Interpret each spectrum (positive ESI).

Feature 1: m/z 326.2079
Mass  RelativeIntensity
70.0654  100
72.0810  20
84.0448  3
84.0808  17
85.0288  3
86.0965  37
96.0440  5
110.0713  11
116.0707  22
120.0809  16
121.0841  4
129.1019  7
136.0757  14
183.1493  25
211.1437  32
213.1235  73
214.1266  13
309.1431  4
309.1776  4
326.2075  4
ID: Tentatively Ile-Pro-Pro, CCC(C)C(N)C(=O)N1CCCC1C(=O)N1CCCC1C(=O)O or a related isomer (C16H27N3O4, [M+H]+). Likely class: Polypeptides. RT 1.2 min.
Annotated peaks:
m/z 70.0654 C4H8N+
m/z 72.0810 C4H10N+
m/z 84.0808 C5H10N+
m/z 86.0965 C5H12N+
m/z 96.0440 C5H6NO+
m/z 110.0713 C5H8N3+
m/z 116.0707 C5H10NO2+
m/z 129.1019 C6H13N2O+
m/z 136.0757 C8H10NO+
m/z 183.1493 C10H19N2O+
m/z 211.1437 C11H19N2O2+
m/z 213.1235 C10H17N2O3+
m/z 326.2075 precursor
Structure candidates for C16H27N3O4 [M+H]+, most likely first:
Ile-Pro-Pro, CCC(C)C(N)C(=O)N1CCCC1C(=O)N1CCCC1C(=O)O: 0.55
Leu-Pro-Pro, CC(C)CC(N)C(=O)N1CCCC1C(=O)N1CCCC1C(=O)O: 0.13
not listed: 0.32

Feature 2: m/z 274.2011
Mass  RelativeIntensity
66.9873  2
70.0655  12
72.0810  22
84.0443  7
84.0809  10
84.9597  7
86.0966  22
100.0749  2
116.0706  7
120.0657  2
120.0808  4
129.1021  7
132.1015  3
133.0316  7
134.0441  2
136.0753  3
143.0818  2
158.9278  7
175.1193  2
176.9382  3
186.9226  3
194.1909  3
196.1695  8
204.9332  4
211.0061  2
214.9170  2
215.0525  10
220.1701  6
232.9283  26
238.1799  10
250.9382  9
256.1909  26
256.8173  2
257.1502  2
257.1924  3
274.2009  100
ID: Likely formula C14H27NO4 ([M+H]+, ion C14H28NO4+). RT 1.2 min.
Annotated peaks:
m/z 70.0655 C4H8N+
m/z 72.0810 C4H10N+
m/z 84.0443 C4H6NO+
m/z 84.0809 C5H10N+
m/z 86.0966 C5H12N+
m/z 100.0749 C5H10NO+
m/z 116.0706 C5H10NO2+
m/z 132.1015 C6H14NO2+
m/z 134.0441 C4H8NO4+
m/z 136.0753 C8H10NO+
m/z 194.1909 C13H24N+ loss of CH4O4
m/z 196.1695 C12H22NO+ loss of C2H6O3
m/z 220.1701 C14H22NO+ loss of 3 H2O
m/z 238.1799 C14H24NO2+ loss of 2 H2O
m/z 256.1909 C14H26NO3+ loss of H2O
m/z 274.2009 precursor

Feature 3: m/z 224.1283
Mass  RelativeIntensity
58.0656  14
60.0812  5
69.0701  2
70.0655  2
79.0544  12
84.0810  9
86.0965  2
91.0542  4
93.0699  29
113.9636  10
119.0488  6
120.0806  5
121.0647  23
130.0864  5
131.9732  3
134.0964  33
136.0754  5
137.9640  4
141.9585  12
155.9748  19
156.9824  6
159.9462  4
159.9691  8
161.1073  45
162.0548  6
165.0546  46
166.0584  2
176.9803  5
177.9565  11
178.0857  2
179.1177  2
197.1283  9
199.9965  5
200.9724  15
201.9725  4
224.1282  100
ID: The ion is C12H18NO3+. A better scan would help confirm this. RT 1.2 min.
Annotated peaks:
m/z 58.0656 C3H8N+
m/z 60.0812 C3H10N+
m/z 70.0655 C4H8N+
m/z 79.0544 C6H7+
m/z 84.0810 C5H10N+
m/z 86.0965 C5H12N+
m/z 91.0542 C7H7+
m/z 93.0699 C7H9+
m/z 119.0488 C8H7O+
m/z 121.0647 C8H9O+
m/z 130.0864 C6H12NO2+ loss of C6H6O
m/z 134.0964 C9H12N+ loss of C3H6O3
m/z 136.0754 C8H10NO+ loss of C4H8O2
m/z 162.0548 C9H8NO2+ loss of C3H10O
m/z 165.0546 C9H9O3+ loss of C3H9N
m/z 178.0857 C10H12NO2+ loss of C2H6O
m/z 224.1282 precursor

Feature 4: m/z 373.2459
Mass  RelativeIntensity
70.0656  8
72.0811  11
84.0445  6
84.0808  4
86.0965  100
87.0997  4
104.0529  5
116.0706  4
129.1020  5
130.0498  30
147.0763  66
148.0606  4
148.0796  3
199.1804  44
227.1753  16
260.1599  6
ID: Tentatively Ile-Ile-Gln, CCC(C)C(N)C(=O)NC(C(=O)NC(CCC(N)=O)C(=O)O)C(C)CC or a related isomer (C17H32N4O5, [M+H]+). Likely class: Polypeptides. RT 1.2 min.
Annotated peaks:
m/z 70.0656 C4H8N+
m/z 72.0811 C4H10N+
m/z 84.0445 C4H6NO+
m/z 84.0808 C5H10N+
m/z 86.0965 C5H12N+
m/z 129.1020 C6H13N2O+
m/z 130.0498 C5H8NO3+
m/z 147.0763 C5H11N2O3+
m/z 199.1804 C11H23N2O+
m/z 227.1753 C12H23N2O2+
m/z 260.1599 C11H22N3O4+
Structure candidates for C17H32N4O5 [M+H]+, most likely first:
Ile-Ile-Gln, CCC(C)C(N)C(=O)NC(C(=O)NC(CCC(N)=O)C(=O)O)C(C)CC: 0.12
Ile-Leu-Gln, CCC(C)C(N)C(=O)NC(CC(C)C)C(=O)NC(CCC(N)=O)C(=O)O: 0.04
Leu-Leu-Gln, CC(C)CC(N)C(=O)NC(CC(C)C)C(=O)NC(CCC(N)=O)C(=O)O: 0.03
not listed: 0.81

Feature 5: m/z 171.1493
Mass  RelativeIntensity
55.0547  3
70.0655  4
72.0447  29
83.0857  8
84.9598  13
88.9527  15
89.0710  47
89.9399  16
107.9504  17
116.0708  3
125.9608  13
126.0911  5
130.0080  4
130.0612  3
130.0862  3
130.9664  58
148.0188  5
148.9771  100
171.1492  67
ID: Ion formula probably C9H19N2O+. Much of the strong signal is not assigned to this ion. RT 1.3 min.

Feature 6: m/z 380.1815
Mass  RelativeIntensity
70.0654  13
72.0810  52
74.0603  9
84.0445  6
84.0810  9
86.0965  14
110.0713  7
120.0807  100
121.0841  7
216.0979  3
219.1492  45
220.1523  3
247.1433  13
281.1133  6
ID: Tentatively Val-Phe-Asp, CC(C)C(N)C(=O)NC(Cc1ccccc1)C(=O)NC(CC(=O)O)C(=O)O or a related isomer (C18H25N3O6, [M+H]+). Likely class: Polypeptides. RT 1.3 min.
Annotated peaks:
m/z 70.0654 C4H8N+
m/z 72.0810 C4H10N+
m/z 74.0603 C3H8NO+
m/z 84.0445 C4H6NO+
m/z 84.0810 C5H10N+
m/z 86.0965 C5H12N+
m/z 110.0713 C5H8N3+
m/z 219.1492 C13H19N2O+
m/z 247.1433 C14H19N2O2+
m/z 281.1133 C13H17N2O5+ loss of C5H9NO
Structure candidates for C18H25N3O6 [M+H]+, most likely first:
Val-Phe-Asp, CC(C)C(N)C(=O)NC(Cc1ccccc1)C(=O)NC(CC(=O)O)C(=O)O: 0.63
not listed: 0.37

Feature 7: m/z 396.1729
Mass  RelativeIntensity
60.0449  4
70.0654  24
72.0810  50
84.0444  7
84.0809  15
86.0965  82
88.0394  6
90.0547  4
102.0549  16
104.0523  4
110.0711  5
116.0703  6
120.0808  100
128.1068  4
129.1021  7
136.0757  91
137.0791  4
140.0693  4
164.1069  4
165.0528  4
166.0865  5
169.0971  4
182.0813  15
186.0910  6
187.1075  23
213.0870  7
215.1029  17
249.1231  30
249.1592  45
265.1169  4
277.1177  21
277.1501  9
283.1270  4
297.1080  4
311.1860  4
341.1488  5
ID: Fragments with one fitting formula: 136.0757 C8H10NO+, 116.0703 C5H10NO2+, 102.0549 C4H8NO2+, 88.0394 C3H6NO2+, 86.0965 C5H12N+, 84.0809 C5H10N+, 84.0444 C4H6NO+, 72.0810 C4H10N+, 70.0654 C4H8N+. Commonly read as 136.0757 (tyrosine immonium), 86.0965 (leucine or isoleucine immonium), 84.0809 (lysine or pipecolate immonium), though other structures fit. RT 1.3 min.

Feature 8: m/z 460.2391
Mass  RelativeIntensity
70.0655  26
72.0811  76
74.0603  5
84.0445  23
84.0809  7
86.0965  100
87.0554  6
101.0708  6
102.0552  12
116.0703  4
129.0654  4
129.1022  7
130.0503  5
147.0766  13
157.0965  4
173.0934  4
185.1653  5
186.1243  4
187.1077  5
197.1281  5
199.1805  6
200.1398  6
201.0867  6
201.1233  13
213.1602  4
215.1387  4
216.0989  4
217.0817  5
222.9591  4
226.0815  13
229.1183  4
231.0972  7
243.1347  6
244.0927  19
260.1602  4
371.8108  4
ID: Likely formula C19H33N5O8 ([M+H]+, ion C19H34N5O8+). RT 1.3 min.
Annotated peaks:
m/z 70.0655 C4H8N+
m/z 72.0811 C4H10N+
m/z 74.0603 C3H8NO+
m/z 84.0445 C4H6NO+
m/z 84.0809 C5H10N+
m/z 86.0965 C5H12N+
m/z 87.0554 C3H7N2O+
m/z 101.0708 C4H9N2O+
m/z 102.0552 C4H8NO2+
m/z 129.0654 C5H9N2O2+
m/z 129.1022 C6H13N2O+
m/z 130.0503 C5H8NO3+
m/z 147.0766 C5H11N2O3+
m/z 157.0965 C7H13N2O2+
m/z 185.1653 C10H21N2O+
m/z 187.1077 C8H15N2O3+
m/z 197.1281 C10H17N2O2+
m/z 199.1805 C11H23N2O+
m/z 200.1398 C9H18N3O2+
m/z 201.0867 C8H13N2O4+
m/z 201.1233 C9H17N2O3+
m/z 213.1602 C11H21N2O2+
m/z 217.0817 C8H13N2O5+
m/z 226.0815 C9H12N3O4+
m/z 229.1183 C10H17N2O4+
m/z 231.0972 C9H15N2O5+
m/z 243.1347 C11H19N2O4+
m/z 244.0927 C9H14N3O5+
m/z 260.1602 C11H22N3O4+

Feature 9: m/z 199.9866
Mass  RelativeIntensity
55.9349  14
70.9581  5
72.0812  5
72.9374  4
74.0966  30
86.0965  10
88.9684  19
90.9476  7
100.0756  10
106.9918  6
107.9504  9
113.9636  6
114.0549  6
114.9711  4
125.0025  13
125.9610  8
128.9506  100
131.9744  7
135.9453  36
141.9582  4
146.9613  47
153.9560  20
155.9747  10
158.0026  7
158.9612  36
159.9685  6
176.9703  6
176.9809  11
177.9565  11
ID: Likely inorganic or metal-containing ion. RT 1.3 min.

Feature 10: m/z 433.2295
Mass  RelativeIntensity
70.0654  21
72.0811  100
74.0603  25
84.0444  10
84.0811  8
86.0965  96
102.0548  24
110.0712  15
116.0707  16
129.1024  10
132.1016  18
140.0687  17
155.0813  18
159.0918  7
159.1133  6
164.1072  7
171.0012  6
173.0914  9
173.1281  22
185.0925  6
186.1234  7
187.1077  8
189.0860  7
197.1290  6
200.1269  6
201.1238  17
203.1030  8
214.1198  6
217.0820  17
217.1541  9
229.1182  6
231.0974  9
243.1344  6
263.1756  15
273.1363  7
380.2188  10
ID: Likely formula C18H32N4O8 ([M+H]+, ion C18H33N4O8+). RT 1.3 min.
Annotated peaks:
m/z 70.0654 C4H8N+
m/z 72.0811 C4H10N+
m/z 74.0603 C3H8NO+
m/z 84.0444 C4H6NO+
m/z 84.0811 C5H10N+
m/z 86.0965 C5H12N+
m/z 102.0548 C4H8NO2+
m/z 110.0712 C5H8N3+
m/z 116.0707 C5H10NO2+
m/z 129.1024 C6H13N2O+
m/z 132.1016 C6H14NO2+
m/z 140.0687 C5H8N4O+•
m/z 155.0813 C7H11N2O2+
m/z 159.0918 C10H11N2+
m/z 159.1133 C7H15N2O2+
m/z 164.1072 C10H14NO+
m/z 173.0914 C7H13N2O3+
m/z 173.1281 C8H17N2O2+
m/z 185.0925 C8H13N2O3+
m/z 186.1234 C8H16N3O2+
m/z 187.1077 C8H15N2O3+
m/z 189.0860 C7H13N2O4+
m/z 197.1290 C10H17N2O2+
m/z 201.1238 C9H17N2O3+
m/z 203.1030 C8H15N2O4+
m/z 217.0820 C8H13N2O5+
m/z 217.1541 C10H21N2O3+
m/z 229.1182 C10H17N2O4+
m/z 231.0974 C9H15N2O5+
m/z 243.1344 C11H19N2O4+
m/z 263.1756 C15H23N2O2+

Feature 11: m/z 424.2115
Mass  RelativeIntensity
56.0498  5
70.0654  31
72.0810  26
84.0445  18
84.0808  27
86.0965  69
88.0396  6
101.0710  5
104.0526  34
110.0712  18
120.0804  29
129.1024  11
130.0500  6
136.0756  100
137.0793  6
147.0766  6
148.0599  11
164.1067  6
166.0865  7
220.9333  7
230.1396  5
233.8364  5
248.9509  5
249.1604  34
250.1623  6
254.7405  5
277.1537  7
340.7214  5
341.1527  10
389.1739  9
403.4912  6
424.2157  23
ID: Fragments with one fitting formula: 147.0766 C5H11N2O3+, 136.0756 C8H10NO+, 130.0500 C5H8NO3+, 129.1024 C6H13N2O+, 110.0712 C5H8N3+, 101.0710 C4H9N2O+, 88.0396 C3H6NO2+, 86.0965 C5H12N+, 84.0808 C5H10N+, 84.0445 C4H6NO+, 72.0810 C4H10N+, 70.0654 C4H8N+, 56.0498 C3H6N+. Commonly read as 136.0756 (tyrosine immonium), 110.0712 (histidine immonium), 86.0965 (leucine or isoleucine immonium), though other structures fit. RT 1.3 min.

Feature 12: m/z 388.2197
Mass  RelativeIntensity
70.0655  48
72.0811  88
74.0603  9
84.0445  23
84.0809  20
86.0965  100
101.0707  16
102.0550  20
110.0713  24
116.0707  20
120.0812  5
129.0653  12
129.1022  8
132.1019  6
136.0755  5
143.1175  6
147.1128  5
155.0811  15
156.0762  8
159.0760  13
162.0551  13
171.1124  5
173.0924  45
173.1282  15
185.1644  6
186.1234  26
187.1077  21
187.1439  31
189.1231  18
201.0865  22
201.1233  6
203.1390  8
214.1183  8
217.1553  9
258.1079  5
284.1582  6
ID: Likely formula C16H29N5O6 ([M+H]+, ion C16H30N5O6+). Likely class: Polypeptides. RT 1.3 min.
Annotated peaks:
m/z 70.0655 C4H8N+
m/z 72.0811 C4H10N+
m/z 74.0603 C3H8NO+
m/z 84.0445 C4H6NO+
m/z 84.0809 C5H10N+
m/z 86.0965 C5H12N+
m/z 101.0707 C4H9N2O+
m/z 102.0550 C4H8NO2+
m/z 110.0713 C5H8N3+
m/z 116.0707 C5H10NO2+
m/z 129.0653 C5H9N2O2+
m/z 129.1022 C6H13N2O+
m/z 132.1019 C6H14NO2+
m/z 136.0755 C8H10NO+
m/z 143.1175 C7H15N2O+
m/z 147.1128 C6H15N2O2+
m/z 155.0811 C7H11N2O2+
m/z 156.0762 C6H10N3O2+
m/z 159.0760 C6H11N2O3+
m/z 162.0551 C9H8NO2+
m/z 171.1124 C8H15N2O2+
m/z 173.0924 C7H13N2O3+
m/z 173.1282 C8H17N2O2+
m/z 185.1644 C10H21N2O+
m/z 186.1234 C8H16N3O2+
m/z 187.1077 C8H15N2O3+
m/z 187.1439 C9H19N2O2+
m/z 189.1231 C8H17N2O3+
m/z 201.0865 C8H13N2O4+
m/z 201.1233 C9H17N2O3+
m/z 203.1390 C9H19N2O3+
m/z 214.1183 C9H16N3O3+
m/z 217.1553 C10H21N2O3+
m/z 258.1079 C10H16N3O5+

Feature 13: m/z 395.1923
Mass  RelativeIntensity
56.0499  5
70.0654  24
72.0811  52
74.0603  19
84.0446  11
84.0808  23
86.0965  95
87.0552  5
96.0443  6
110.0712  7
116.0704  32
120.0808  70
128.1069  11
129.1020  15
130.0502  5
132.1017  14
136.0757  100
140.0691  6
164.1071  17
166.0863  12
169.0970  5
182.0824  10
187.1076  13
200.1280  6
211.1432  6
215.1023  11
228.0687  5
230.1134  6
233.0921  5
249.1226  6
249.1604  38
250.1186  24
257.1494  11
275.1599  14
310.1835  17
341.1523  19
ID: Likely formula C18H26N4O6 ([M+H]+, ion C18H27N4O6+). RT 1.3 min.
Annotated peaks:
m/z 56.0499 C3H6N+
m/z 70.0654 C4H8N+
m/z 72.0811 C4H10N+
m/z 74.0603 C3H8NO+
m/z 84.0446 C4H6NO+
m/z 84.0808 C5H10N+
m/z 86.0965 C5H12N+
m/z 87.0552 C3H7N2O+
m/z 96.0443 C5H6NO+
m/z 110.0712 C5H8N3+
m/z 116.0704 C5H10NO2+
m/z 128.1069 C7H14NO+
m/z 129.1020 C6H13N2O+
m/z 130.0502 C5H8NO3+
m/z 132.1017 C6H14NO2+
m/z 136.0757 C8H10NO+
m/z 164.1071 C10H14NO+
m/z 166.0863 C9H12NO2+
m/z 169.0970 C8H13N2O2+
m/z 187.1076 C8H15N2O3+
m/z 200.1280 C10H18NO3+
m/z 211.1432 C11H19N2O2+
m/z 215.1023 C9H15N2O4+
m/z 230.1134 C9H16N3O4+
m/z 233.0921 C12H13N2O3+
m/z 249.1226 C13H17N2O3+
m/z 249.1604 C14H21N2O2+
m/z 250.1186 C12H16N3O3+
m/z 257.1494 C12H21N2O4+
m/z 275.1599 C12H23N2O5+

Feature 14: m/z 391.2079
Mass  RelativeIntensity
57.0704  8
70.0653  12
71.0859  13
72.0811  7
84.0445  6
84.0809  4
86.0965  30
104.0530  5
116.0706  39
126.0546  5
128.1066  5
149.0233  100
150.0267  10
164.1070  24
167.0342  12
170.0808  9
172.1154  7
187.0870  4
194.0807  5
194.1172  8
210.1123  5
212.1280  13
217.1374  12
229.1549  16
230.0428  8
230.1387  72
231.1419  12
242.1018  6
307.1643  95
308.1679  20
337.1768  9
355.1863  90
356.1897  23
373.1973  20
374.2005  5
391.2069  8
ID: Likely formula C17H30N2O8 ([M+H]+, ion C17H31N2O8+). Likely class: Carboxylic acids and derivatives. A better scan would help confirm this. RT 1.4 min.
Annotated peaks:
m/z 57.0704 C4H9+
m/z 70.0653 C4H8N+
m/z 71.0859 C5H11+
m/z 72.0811 C4H10N+
m/z 84.0445 C4H6NO+
m/z 84.0809 C5H10N+
m/z 86.0965 C5H12N+
m/z 116.0706 C5H10NO2+
m/z 126.0546 C6H8NO2+
m/z 128.1066 C7H14NO+
m/z 149.0233 C8H5O3+
m/z 164.1070 C10H14NO+
m/z 167.0342 C8H7O4+
m/z 170.0808 C8H12NO3+
m/z 187.0870 C11H11N2O+
m/z 194.0807 C10H12NO3+
m/z 194.1172 C11H16NO2+
m/z 210.1123 C11H16NO3+
m/z 212.1280 C11H18NO3+
m/z 229.1549 C11H21N2O3+
m/z 230.1387 C11H20NO4+
m/z 242.1018 C11H16NO5+
m/z 307.1643 C16H23N2O4+ loss of CH8O4
m/z 337.1768 C17H25N2O5+ loss of 3 H2O
m/z 355.1863 C17H27N2O6+ loss of 2 H2O
m/z 373.1973 C17H29N2O7+ loss of H2O
m/z 391.2069 precursor
Structure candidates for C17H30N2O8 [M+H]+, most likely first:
CC(C)CC(NCC(=O)C(O)C(O)C(O)CO)C(=O)N1CCCC1C(=O)O (in silico): 0.12
not listed: 0.88

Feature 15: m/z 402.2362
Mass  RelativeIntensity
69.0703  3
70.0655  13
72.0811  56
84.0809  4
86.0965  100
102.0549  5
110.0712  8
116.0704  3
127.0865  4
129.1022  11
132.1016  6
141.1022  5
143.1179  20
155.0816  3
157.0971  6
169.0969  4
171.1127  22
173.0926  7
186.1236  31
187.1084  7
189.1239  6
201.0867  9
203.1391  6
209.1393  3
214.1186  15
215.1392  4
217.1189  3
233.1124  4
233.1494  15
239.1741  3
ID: Ion formula probably C17H32N5O6+. A better scan would help confirm this. RT 1.4 min.
Annotated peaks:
m/z 70.0655 C4H8N+
m/z 72.0811 C4H10N+
m/z 84.0809 C5H10N+
m/z 86.0965 C5H12N+
m/z 102.0549 C4H8NO2+
m/z 110.0712 C5H8N3+
m/z 127.0865 C6H11N2O+
m/z 129.1022 C6H13N2O+
m/z 132.1016 C6H14NO2+
m/z 141.1022 C7H13N2O+
m/z 143.1179 C7H15N2O+
m/z 157.0971 C7H13N2O2+
m/z 169.0969 C8H13N2O2+
m/z 171.1127 C8H15N2O2+
m/z 173.0926 C7H13N2O3+
m/z 186.1236 C8H16N3O2+
m/z 187.1084 C8H15N2O3+
m/z 189.1239 C8H17N2O3+
m/z 201.0867 C8H13N2O4+
m/z 203.1391 C9H19N2O3+
m/z 214.1186 C9H16N3O3+
m/z 215.1392 C10H19N2O3+
m/z 233.1124 C9H17N2O5+
m/z 233.1494 C10H21N2O4+

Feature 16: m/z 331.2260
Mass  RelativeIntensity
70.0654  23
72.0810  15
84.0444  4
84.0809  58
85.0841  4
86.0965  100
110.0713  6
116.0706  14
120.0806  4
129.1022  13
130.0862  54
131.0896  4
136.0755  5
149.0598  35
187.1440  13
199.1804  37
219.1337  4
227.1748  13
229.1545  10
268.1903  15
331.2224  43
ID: Fragments with one fitting formula: 130.0862 C6H12NO2+, 129.1022 C6H13N2O+, 116.0706 C5H10NO2+, 110.0713 C5H8N3+, 86.0965 C5H12N+, 84.0809 C5H10N+, 72.0810 C4H10N+, 70.0654 C4H8N+. Commonly read as 86.0965 (leucine or isoleucine immonium), 84.0809 (lysine or pipecolate immonium), 70.0654 (proline immonium), though other structures fit. RT 1.4 min.

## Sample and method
Organism or sample type: Mus musculus
Instrument: Q Exactive
Strain: C57BL/6N
Method: C18 UHPLC, Q Exactive, positive mode
Material: feces
Study: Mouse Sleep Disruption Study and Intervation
Keywords: Sleep Disruption
